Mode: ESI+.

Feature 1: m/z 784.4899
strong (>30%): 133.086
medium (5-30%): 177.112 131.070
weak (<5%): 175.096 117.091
[M+NH4]+ of C34H70O18; best candidate, uncertain: HO-PEG17-OH, OCCOCCOCCOCCOCCOCCOCCOCCOCCOCCOCCOCCOCCOCCOCCOCCOCCO. Class: Organooxygen compounds. Estimated probability 0.57. Elutes at 2.4 min.
Possible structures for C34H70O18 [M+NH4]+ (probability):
  HO-PEG17-OH, OCCOCCOCCOCCOCCOCCOCCOCCOCCOCCOCCOCCOCCOCCOCCOCCOCCO 57%
  something else 43%

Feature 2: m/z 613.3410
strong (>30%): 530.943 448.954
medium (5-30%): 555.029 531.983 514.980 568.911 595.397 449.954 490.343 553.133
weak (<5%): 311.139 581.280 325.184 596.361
Best ion formula, uncertain: C26H54NaO14+. Another ion of the same compound would help confirm this. Elutes at 2.5 min.

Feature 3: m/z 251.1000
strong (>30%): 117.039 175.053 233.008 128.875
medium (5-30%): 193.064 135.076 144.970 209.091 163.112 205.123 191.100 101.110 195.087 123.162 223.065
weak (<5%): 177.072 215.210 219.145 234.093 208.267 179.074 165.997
Losses from the precursor: C2H2O to 209.091. Elutes at 2.9 min.

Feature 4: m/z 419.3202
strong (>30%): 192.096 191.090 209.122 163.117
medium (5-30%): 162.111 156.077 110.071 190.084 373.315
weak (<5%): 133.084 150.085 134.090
Low-mass fragments fit 156.077 C6H10N3O2+, 110.071 C5H8N3+. Elutes at 5.7 min.

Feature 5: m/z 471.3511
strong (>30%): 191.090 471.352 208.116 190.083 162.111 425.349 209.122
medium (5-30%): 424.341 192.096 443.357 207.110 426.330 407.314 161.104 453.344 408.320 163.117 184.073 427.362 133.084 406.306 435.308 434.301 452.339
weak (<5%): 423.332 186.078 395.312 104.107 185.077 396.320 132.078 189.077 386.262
Losses from the precursor: CO to 443.357, CH3NO to 426.330. Elutes at 6.3 min.

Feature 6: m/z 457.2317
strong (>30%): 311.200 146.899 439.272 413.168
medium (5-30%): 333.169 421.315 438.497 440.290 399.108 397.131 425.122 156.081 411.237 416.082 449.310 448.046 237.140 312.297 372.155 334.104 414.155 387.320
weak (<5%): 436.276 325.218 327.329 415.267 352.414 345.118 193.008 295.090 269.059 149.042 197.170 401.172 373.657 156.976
Best ion formula, uncertain: C25H33N2O6+. Elutes at 6.5 min.

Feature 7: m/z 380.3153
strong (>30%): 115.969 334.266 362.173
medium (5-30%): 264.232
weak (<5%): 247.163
Best ion formula, uncertain: C23H42NO3+. Much of the strong signal is not assigned to this ion. Elutes at 6.8 min.

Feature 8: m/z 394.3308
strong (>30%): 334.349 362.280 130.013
The ion is C24H44NO3+. Elutes at 10.8 min.

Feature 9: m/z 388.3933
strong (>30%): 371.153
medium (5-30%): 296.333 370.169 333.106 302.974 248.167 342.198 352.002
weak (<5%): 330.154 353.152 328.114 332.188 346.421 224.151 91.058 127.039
Best ion formula, uncertain: C27H50N+. Elutes at 11.4 min.

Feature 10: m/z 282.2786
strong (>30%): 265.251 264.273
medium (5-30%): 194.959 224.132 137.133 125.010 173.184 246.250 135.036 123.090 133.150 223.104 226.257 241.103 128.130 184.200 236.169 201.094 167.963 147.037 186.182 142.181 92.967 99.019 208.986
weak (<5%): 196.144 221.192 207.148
Low-mass fragments fit 137.133 C10H17+. Elutes at 23.9 min.

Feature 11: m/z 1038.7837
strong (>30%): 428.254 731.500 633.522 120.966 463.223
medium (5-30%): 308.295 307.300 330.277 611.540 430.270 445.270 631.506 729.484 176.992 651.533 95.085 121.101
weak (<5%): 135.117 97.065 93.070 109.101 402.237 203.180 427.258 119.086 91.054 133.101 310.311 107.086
Low-mass fragments fit 121.101 C9H13+, 95.085 C7H11+. Elutes at 24.0 min.

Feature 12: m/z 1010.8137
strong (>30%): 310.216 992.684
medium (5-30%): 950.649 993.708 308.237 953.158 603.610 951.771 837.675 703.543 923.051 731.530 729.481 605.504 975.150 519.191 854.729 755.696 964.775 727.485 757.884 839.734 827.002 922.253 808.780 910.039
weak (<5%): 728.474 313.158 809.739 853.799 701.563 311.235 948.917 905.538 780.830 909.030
Best ion formula, uncertain: C66H108NO6+. Estimated probability 0.56. Elutes at 24.3 min.

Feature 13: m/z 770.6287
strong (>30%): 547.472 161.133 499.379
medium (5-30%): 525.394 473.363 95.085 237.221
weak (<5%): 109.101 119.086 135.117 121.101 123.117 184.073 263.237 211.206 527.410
Best ion formula, uncertain: C48H84NO6+. Elutes at 24.6 min.

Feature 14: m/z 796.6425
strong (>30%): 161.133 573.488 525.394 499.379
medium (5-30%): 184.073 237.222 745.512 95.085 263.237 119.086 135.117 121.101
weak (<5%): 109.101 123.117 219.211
Best ion formula, uncertain: C50H86NO6+. Elutes at 24.8 min.

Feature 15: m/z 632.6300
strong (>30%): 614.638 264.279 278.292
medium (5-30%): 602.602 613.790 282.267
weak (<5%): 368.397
Best ion formula, uncertain: C42H82NO2+. This scan alone may not settle the call. Much of the strong signal is not assigned to this ion. Elutes at 25.1 min.

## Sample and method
Species: Homo sapiens
MS platform: LTQ Velos ETD
Preparation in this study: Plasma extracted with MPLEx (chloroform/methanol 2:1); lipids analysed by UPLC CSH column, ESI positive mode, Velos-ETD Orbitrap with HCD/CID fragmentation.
Sample: clinical group: undiagnosed disease network participant (proband or relative); method: LC-MS/MS lipidomics, positive mode; material: blood plasma
Dataset: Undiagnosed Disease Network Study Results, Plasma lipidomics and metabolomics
